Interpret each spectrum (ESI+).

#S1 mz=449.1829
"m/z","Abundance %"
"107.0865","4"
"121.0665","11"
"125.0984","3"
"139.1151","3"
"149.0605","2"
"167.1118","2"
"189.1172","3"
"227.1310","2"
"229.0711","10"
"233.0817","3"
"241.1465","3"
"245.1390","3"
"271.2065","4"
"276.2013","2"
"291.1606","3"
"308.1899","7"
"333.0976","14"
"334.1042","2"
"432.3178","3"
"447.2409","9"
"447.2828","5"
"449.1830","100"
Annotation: Tentative composition C21H30NaO9+. This scan alone may not settle the call. (p = 0.85). tR 306 s.
Assigned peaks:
  107.0865: C8H11+
  121.0665: C8H9O+
  149.0605: C9H9O2+
  233.0817: C13H13O4+
  241.1465: C13H21O4+
  333.0976: C15H18NaO7+
  449.1830: C21H30NaO9+ precursor

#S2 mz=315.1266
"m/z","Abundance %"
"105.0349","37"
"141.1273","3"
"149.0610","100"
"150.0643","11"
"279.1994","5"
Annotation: Likely Diethylene glycol dibenzoate, O=C(OCCOCCOC(=O)c1ccccc1)c1ccccc1 or a close isomer (C18H18O5, [M+H]+). (p = 0.89). tR 308 s.
Candidates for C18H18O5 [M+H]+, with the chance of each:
  Diethylene glycol dibenzoate, O=C(OCCOCCOC(=O)c1ccccc1)c1ccccc1 (48%)
  other (52%)
Assigned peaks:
  105.0349: C7H5O+
  149.0610: C9H9O2+

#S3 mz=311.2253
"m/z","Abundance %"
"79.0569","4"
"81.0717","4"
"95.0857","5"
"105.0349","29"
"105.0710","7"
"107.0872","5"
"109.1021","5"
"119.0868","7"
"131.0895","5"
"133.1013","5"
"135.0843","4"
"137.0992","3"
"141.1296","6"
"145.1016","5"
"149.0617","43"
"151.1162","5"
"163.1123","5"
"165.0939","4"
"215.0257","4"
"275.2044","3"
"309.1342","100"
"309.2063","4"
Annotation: Tentative composition C18H31O4+. Some main peaks are unassigned, so the spectrum may be mixed. tR 308 s.

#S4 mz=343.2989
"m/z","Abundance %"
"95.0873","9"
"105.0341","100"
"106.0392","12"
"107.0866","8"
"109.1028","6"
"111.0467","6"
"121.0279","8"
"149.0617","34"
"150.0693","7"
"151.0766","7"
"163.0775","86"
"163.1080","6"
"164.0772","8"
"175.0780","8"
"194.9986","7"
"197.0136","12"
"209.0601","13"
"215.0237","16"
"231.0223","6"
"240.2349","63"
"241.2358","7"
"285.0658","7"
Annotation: Composition C19H39N2O3+; not identified further. Likely class: Carboxylic acids and derivatives. This scan alone may not settle the call. (p = 0.98). tR 315 s.
Assigned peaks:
  95.0873: C7H11+
  105.0341: C7H5O+
  107.0866: C8H11+
  109.1028: C8H13+
  121.0279: C7H5O2+
  149.0617: C9H9O2+
  151.0766: C9H11O2+
  163.0775: C10H11O2+
  163.1080: C6H15N2O3+
  240.2349: C15H30NO+

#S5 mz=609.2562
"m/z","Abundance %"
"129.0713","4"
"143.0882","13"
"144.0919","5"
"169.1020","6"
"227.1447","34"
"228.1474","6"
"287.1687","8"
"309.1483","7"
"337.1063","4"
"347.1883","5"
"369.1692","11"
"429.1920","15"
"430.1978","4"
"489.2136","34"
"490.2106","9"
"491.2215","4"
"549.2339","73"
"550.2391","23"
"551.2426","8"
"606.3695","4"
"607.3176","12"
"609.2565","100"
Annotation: C28H42NaO13+; most likely C28H42O13 as [M+Na]+. No structure assigned. This scan alone may not settle the call. (p = 0.90). tR 318 s.
Assigned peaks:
  129.0713: C10H9+
  169.1020: C13H13+
  227.1447: C16H19O+
  347.1883: C20H27O5+
  369.1692: C20H26NaO5+
  429.1920: C22H30NaO7+
  491.2215: C24H36NaO9+
  609.2565: C28H42NaO13+ precursor

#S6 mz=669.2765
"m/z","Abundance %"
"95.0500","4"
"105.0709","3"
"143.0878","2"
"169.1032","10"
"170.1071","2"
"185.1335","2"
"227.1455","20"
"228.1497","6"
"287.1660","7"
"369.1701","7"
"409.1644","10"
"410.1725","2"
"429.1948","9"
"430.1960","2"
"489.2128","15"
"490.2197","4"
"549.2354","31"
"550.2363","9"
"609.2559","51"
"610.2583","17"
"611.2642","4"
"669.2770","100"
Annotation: Tentative composition C30H46NaO15+. (p = 0.69). tR 319 s.
Assigned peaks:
  95.0500: C6H7O+
  105.0709: C8H9+
  169.1032: C13H13+
  185.1335: C14H17+
  227.1455: C16H19O+
  287.1660: C18H23O3+
  369.1701: C20H26NaO5+
  409.1644: C15H30NaO11+
  429.1948: C17H33O12+
  489.2128: C24H34NaO9+
  669.2770: C30H46NaO15+ precursor

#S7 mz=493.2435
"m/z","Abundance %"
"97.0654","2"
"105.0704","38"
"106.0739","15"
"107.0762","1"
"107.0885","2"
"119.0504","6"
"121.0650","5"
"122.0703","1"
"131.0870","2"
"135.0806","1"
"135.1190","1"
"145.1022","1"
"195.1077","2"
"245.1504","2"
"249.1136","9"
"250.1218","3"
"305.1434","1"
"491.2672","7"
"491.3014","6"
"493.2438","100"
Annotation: C24H38NaO9+; most likely C24H38O9 as [M+Na]+. No structure assigned. This scan alone may not settle the call. (p = 0.71). tR 320 s.
Assigned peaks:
  97.0654: C6H9O+
  105.0704: C8H9+
  119.0504: C8H7O+
  121.0650: C8H9O+
  131.0870: C10H11+
  245.1504: C14H22NaO2+
  249.1136: C14H17O4+
  493.2438: C24H38NaO9+ precursor

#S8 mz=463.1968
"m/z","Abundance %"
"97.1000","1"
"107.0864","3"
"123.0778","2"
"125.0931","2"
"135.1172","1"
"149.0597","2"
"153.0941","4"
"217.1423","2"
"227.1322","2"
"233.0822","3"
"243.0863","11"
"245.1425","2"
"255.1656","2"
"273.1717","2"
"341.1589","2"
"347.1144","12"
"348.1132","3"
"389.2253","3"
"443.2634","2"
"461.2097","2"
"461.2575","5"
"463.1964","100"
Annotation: Tentative composition C22H32NaO9+. This scan alone may not settle the call. (p = 0.86). tR 324 s.
Assigned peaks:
  97.1000: C7H13+
  107.0864: C8H11+
  123.0778: C6H12NaO+
  125.0931: C6H14NaO+
  135.1172: C10H15+
  149.0597: C9H9O2+
  217.1423: C11H21O4+
  233.0822: C13H13O4+
  273.1717: C14H25O5+
  347.1144: C16H20NaO7+
  463.1964: C22H32NaO9+ precursor

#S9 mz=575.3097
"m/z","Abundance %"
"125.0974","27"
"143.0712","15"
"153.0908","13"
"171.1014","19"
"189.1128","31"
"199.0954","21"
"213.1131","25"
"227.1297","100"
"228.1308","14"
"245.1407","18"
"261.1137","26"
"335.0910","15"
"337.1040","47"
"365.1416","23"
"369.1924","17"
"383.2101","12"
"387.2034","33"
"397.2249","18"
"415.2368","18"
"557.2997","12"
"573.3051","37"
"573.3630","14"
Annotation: Neutral losses: H2O to 557.2997. tR 329 s.

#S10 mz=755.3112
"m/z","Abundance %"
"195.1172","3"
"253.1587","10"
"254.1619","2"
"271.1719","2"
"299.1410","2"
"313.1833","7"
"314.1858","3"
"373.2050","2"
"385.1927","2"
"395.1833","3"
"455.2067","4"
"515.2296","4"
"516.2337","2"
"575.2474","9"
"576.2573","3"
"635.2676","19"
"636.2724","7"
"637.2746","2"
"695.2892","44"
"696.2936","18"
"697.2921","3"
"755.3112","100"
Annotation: Tentative composition C34H52NaO17+. (p = 0.67). tR 331 s.
Assigned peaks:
  195.1172: C15H15+
  575.2474: C28H40NaO11+
  695.2892: C32H48NaO15+ loss of C2H4O2
  755.3112: C34H52NaO17+ precursor

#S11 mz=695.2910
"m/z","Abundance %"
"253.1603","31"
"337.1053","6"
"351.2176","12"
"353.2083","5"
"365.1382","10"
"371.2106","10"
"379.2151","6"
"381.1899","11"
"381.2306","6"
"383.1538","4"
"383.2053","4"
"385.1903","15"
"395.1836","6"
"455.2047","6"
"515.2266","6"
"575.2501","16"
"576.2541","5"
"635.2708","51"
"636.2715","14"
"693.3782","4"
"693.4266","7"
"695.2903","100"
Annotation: Tentative composition C32H48NaO15+. (p = 0.56). tR 331 s.
Assigned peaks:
  253.1603: C18H21O+
  371.2106: C19H31O7+
  379.2151: C21H31O6+
  381.2306: C21H33O6+
  385.1903: C19H29O8+
  395.1836: C22H28NaO5+
  455.2047: C24H32NaO7+
  515.2266: C26H36NaO9+
  695.2903: C32H48NaO15+ precursor

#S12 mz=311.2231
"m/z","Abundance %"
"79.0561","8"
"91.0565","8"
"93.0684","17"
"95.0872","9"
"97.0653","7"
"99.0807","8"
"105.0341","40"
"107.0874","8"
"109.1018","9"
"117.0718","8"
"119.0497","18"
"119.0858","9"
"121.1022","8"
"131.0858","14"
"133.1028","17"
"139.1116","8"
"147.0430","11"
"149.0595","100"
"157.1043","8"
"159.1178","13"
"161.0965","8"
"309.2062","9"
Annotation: Composition C18H31O4+; not identified further. This scan alone may not settle the call. (p = 0.95). tR 331 s.
Assigned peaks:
  79.0561: C6H7+
  93.0684: C7H9+
  95.0872: C7H11+
  97.0653: C6H9O+
  99.0807: C6H11O+
  105.0341: C7H5O+
  107.0874: C8H11+
  109.1018: C8H13+
  117.0718: C9H9+
  119.0497: C8H7O+
  119.0858: C9H11+
  121.1022: C9H13+
  131.0858: C10H11+
  133.1028: C10H13+
  139.1116: C9H15O+
  147.0430: C9H7O2+
  149.0595: C9H9O2+
  159.1178: C12H15+
  161.0965: C11H13O+

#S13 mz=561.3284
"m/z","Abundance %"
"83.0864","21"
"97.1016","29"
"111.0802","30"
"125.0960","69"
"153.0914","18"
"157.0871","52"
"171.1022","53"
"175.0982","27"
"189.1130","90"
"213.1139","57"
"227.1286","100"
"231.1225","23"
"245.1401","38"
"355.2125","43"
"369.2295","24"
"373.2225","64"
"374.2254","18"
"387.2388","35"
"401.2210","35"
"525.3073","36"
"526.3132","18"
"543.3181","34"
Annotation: Tentative composition C28H49O11+. tR 333 s.
Assigned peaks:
  83.0864: C6H11+
  97.1016: C7H13+
  111.0802: C7H11O+
  125.0960: C8H13O+
  153.0914: C9H13O2+
  157.0871: C8H13O3+
  171.1022: C9H15O3+
  175.0982: C8H15O4+
  189.1130: C9H17O4+
  213.1139: C11H17O4+
  227.1286: C12H19O4+
  231.1225: C11H19O5+
  245.1401: C12H21O5+
  355.2125: C19H31O6+
  369.2295: C20H33O6+
  373.2225: C19H33O7+
  387.2388: C20H35O7+
  401.2210: C20H33O8+
  525.3073: C28H45O9+ loss of 2 H2O
  543.3181: C28H47O10+ loss of H2O

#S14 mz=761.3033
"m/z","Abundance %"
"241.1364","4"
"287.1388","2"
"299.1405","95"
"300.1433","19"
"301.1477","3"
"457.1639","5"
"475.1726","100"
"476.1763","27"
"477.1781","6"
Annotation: Tentatively Bilirubin glucuronide, C=CC1=C(C)C(=Cc2[nH]c(Cc3[nH]c(C=C4NC(=O)C(C)=C4C=C)c(C)c3CCC(=O)O)c(CCC(=O)OC3OC(C(=O)O)C(O)C(O)C3O)c2C)NC1=O or a related isomer (C39H44N4O12, [M+H]+). Likely class: Tetrapyrroles and derivatives. (p = 0.53). tR 336 s.
Candidates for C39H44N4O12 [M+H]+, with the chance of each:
  Bilirubin glucuronide, C=CC1=C(C)C(=Cc2[nH]c(Cc3[nH]c(C=C4NC(=O)C(C)=C4C=C)c(C)c3CCC(=O)O)c(CCC(=O)OC3OC(C(=O)O)C(O)C(O)C3O)c2C)NC1=O (23%)
  mono(glucosyluronic acid)bilirubin, C=CC1=C(C)C(=Cc2[nH]c(Cc3[nH]c(C=C4NC(=O)C(C)=C4C=C)c(C)c3CCC(=O)OC3OC(C(=O)O)C(O)C(O)C3O)c(CCC(=O)O)c2C)NC1=O (21%)
  C=CC1=C(C)C(=Cc2[nH]c(Cc3[nH]c(C=C4NC(=O)C(C)=C4C=C)c(C)c3CCC(=O)O)c(CCC(=O)OC3C(O)C(O)OC(C(=O)O)C3O)c2C)NC1=O (3%)
  C=CC1=C(C)C(=Cc2[nH]c(Cc3[nH]c(C=C4NC(=O)C(C)=C4C=C)c(C)c3CCC(=O)O)c(CCC(=O)OC3C(O)OC(C(=O)O)C(O)C3O)c2C)NC1=O (3%)
  other (50%)
Assigned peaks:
  241.1364: C15H17N2O+

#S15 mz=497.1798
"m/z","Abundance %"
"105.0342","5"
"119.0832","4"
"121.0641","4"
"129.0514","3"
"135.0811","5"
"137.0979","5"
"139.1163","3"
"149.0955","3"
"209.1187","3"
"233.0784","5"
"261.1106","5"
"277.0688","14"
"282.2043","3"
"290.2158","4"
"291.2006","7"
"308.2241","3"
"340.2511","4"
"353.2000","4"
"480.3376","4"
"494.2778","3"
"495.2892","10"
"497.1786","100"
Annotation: C25H30NaO9+; most likely C25H30O9 as [M+Na]+. No structure assigned. Likely class: Benzene and substituted derivatives. This scan alone may not settle the call. (p = 0.86). tR 336 s.
Assigned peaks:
  105.0342: C7H5O+
  129.0514: C4H10NaO3+
  135.0811: C9H11O+
  137.0979: C9H13O+
  209.1187: C12H17O3+
  233.0784: C11H14NaO4+
  497.1786: C25H30NaO9+ precursor

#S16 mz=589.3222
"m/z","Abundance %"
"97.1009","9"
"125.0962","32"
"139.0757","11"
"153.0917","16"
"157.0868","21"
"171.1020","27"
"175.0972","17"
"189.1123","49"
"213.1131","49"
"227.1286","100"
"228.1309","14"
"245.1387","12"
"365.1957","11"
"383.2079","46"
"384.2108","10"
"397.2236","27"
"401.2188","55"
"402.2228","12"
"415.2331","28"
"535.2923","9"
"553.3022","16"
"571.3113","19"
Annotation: Tentative composition C29H49O12+. tR 339 s.
Assigned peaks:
  97.1009: C7H13+
  125.0962: C8H13O+
  139.0757: C8H11O2+
  153.0917: C9H13O2+
  157.0868: C8H13O3+
  171.1020: C9H15O3+
  175.0972: C8H15O4+
  189.1123: C9H17O4+
  213.1131: C11H17O4+
  227.1286: C12H19O4+
  245.1387: C12H21O5+
  365.1957: C20H29O6+
  383.2079: C20H31O7+
  397.2236: C21H33O7+
  401.2188: C20H33O8+
  415.2331: C21H35O8+
  535.2923: C29H43O9+ loss of 3 H2O
  553.3022: C29H45O10+ loss of 2 H2O
  571.3113: C29H47O11+ loss of H2O

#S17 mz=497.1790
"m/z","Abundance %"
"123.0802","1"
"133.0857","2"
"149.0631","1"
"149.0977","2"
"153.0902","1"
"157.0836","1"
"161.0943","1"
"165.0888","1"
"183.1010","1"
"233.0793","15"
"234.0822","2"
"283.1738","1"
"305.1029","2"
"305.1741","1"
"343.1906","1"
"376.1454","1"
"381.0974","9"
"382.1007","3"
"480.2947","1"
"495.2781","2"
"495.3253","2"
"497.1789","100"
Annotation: C25H30NaO9+; most likely C25H30O9 as [M+Na]+. No structure assigned. Likely class: Benzene and substituted derivatives. (p = 0.87). tR 339 s.
Assigned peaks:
  123.0802: C8H11O+
  133.0857: C6H13O3+
  149.0977: C10H13O+
  157.0836: C6H14NaO3+
  161.0943: C9H14NaO+
  165.0888: C8H14NaO2+
  381.0974: C19H18NaO7+
  497.1789: C25H30NaO9+ precursor

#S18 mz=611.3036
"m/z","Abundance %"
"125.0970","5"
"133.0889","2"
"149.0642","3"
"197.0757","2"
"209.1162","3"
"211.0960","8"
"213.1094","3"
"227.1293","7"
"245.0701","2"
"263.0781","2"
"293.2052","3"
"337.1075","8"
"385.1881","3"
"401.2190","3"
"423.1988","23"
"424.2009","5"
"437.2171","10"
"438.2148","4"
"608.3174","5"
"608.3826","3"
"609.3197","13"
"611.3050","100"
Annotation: Tentative composition C29H48NaO12+. tR 341 s.
Assigned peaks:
  125.0970: C8H13O+
  213.1094: C9H18NaO4+
  227.1293: C12H19O4+
  263.0781: C10H15O8+
  337.1075: C11H22NaO10+
  611.3050: C29H48NaO12+ precursor

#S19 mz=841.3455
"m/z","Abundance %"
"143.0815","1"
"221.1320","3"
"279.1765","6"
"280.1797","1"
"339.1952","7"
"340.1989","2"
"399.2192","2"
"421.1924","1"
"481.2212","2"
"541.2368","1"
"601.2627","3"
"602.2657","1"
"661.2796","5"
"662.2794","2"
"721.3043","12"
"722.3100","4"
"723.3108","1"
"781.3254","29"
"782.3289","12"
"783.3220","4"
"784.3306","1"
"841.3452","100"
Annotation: Neutral losses: C2H4O2 to 781.3254, C6H12O6 to 661.2796. tR 344 s.

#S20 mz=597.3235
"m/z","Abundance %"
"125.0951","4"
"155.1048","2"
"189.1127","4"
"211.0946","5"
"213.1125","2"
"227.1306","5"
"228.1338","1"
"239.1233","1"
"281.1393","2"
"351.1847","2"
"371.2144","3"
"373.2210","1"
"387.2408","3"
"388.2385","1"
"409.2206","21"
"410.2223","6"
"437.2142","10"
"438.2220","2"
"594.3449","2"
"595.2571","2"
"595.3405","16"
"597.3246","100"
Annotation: Tentative composition C29H50NaO11+. tR 345 s.
Assigned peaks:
  155.1048: C7H16NaO2+
  189.1127: C9H17O4+
  227.1306: C12H19O4+
  239.1233: C11H20NaO4+
  351.1847: C19H27O6+
  387.2408: C20H35O7+
  437.2142: C21H34NaO8+
  597.3246: C29H50NaO11+ precursor

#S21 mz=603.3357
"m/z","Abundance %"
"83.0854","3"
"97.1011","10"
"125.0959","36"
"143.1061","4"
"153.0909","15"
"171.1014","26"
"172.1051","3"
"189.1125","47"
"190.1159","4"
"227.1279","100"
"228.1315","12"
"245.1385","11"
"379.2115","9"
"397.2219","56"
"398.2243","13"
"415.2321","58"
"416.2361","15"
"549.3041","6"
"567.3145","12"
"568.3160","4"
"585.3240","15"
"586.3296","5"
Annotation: Tentative composition C30H51O12+. tR 350 s.
Assigned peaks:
  97.1011: C7H13+
  125.0959: C8H13O+
  153.0909: C9H13O2+
  171.1014: C9H15O3+
  189.1125: C9H17O4+
  227.1279: C12H19O4+
  245.1385: C12H21O5+
  379.2115: C21H31O6+
  397.2219: C21H33O7+
  415.2321: C21H35O8+
  549.3041: C30H45O9+ loss of 3 H2O
  567.3145: C30H47O10+ loss of 2 H2O
  585.3240: C30H49O11+ loss of H2O

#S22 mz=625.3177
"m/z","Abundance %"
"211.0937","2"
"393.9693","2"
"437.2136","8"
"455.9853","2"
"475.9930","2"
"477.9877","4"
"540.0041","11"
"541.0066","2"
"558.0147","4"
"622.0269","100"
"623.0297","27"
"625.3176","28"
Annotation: Tentative composition C30H50NaO12+. This scan alone may not settle the call. Some main peaks are unassigned, so the spectrum may be mixed. tR 350 s.

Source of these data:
Species: Homo sapiens
MS platform: maXis
Preparation in this study: Samples extracted with ethanol; C18 reversed-phase UPLC on a Bruker maXis Impact QTOF, positive polarity LC-MS/MS.
This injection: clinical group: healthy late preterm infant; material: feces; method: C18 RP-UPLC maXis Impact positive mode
